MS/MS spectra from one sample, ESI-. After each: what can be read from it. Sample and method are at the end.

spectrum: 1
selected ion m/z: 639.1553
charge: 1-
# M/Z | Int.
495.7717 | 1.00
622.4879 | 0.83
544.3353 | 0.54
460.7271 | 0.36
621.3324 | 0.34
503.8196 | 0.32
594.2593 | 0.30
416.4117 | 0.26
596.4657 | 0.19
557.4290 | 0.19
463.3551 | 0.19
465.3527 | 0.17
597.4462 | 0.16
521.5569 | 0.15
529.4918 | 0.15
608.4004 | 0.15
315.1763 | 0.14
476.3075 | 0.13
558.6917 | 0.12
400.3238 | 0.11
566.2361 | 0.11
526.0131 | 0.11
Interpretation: Ion formula probably C28H31O17-. Much of the strong signal is not assigned to this ion. Retention time: 46.9 min. Energy setting: 35.

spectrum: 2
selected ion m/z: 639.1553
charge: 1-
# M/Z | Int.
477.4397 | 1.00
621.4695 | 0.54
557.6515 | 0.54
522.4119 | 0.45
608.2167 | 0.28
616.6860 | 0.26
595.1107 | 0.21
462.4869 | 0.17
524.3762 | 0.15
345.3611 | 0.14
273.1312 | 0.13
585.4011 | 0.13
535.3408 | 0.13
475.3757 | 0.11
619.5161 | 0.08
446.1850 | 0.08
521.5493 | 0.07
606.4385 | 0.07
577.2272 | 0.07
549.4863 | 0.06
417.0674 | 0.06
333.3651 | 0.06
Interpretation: Ion formula probably C28H31O17-. Much of the strong signal is not assigned to this ion. Retention time: 46.9 min. Energy setting: 35.

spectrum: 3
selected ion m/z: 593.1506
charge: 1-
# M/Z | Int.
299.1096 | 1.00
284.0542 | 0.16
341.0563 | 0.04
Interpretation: Ion formula probably C27H29O15-. This scan alone may not settle the call. Retention time: 46.9 min. Energy setting: 35.

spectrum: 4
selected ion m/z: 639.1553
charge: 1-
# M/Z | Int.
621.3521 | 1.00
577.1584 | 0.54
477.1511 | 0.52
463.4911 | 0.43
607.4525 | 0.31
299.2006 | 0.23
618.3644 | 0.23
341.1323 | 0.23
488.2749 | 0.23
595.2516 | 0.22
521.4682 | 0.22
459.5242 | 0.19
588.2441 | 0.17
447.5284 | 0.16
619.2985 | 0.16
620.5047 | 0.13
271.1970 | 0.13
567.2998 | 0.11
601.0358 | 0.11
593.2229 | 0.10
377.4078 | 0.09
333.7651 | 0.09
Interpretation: Ion formula probably C28H31O17-. Much of the strong signal is not assigned to this ion. Retention time: 46.8 min. Energy setting: 35.

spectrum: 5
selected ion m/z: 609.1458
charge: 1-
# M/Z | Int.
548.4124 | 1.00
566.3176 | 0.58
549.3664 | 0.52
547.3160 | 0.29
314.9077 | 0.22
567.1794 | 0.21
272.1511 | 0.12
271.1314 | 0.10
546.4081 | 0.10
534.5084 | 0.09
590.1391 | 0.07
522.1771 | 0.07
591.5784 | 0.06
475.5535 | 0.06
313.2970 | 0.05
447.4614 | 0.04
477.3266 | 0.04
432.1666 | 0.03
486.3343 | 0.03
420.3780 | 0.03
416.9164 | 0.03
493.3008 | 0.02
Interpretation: Ion formula probably C27H29O16-. Much of the strong signal is not assigned to this ion. Retention time: 46.9 min. Energy setting: 35.

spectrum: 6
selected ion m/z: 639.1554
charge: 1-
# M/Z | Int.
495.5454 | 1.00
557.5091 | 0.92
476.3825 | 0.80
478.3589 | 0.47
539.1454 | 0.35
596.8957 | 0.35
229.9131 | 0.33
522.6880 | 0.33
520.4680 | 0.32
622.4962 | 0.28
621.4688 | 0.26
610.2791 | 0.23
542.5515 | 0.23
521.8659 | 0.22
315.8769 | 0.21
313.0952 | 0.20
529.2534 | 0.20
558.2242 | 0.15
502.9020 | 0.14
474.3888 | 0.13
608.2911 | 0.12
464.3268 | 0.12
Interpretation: Ion formula probably C28H31O17-. Much of the strong signal is not assigned to this ion. Retention time: 46.9 min. Energy setting: 35.

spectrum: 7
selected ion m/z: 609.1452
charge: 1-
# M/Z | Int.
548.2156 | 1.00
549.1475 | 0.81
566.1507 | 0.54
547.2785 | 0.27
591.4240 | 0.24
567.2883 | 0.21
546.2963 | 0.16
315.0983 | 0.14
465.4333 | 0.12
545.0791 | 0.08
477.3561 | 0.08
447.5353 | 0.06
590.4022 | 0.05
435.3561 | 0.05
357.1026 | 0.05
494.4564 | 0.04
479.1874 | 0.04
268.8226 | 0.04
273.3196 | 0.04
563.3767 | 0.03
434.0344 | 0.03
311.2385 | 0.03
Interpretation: Ion formula probably C27H29O16-. Much of the strong signal is not assigned to this ion. Retention time: 47.0 min. Energy setting: 35.

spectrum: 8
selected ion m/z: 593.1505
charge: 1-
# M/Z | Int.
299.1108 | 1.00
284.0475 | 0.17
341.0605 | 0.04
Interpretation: Ion formula probably C27H29O15-. This scan alone may not settle the call. Retention time: 46.8 min. Energy setting: 35.

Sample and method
Listed for the study as a whole: Petroselinum crispum, blank sample
Mass spectrometer: LTQ-FT (Thermo Fisher Scientific)
This injection: tissue: shoot; organism: Petroselinum crispum; treatment: cultivation shelf grown, 34S labeled
Study: LC-MS analysis of parsley
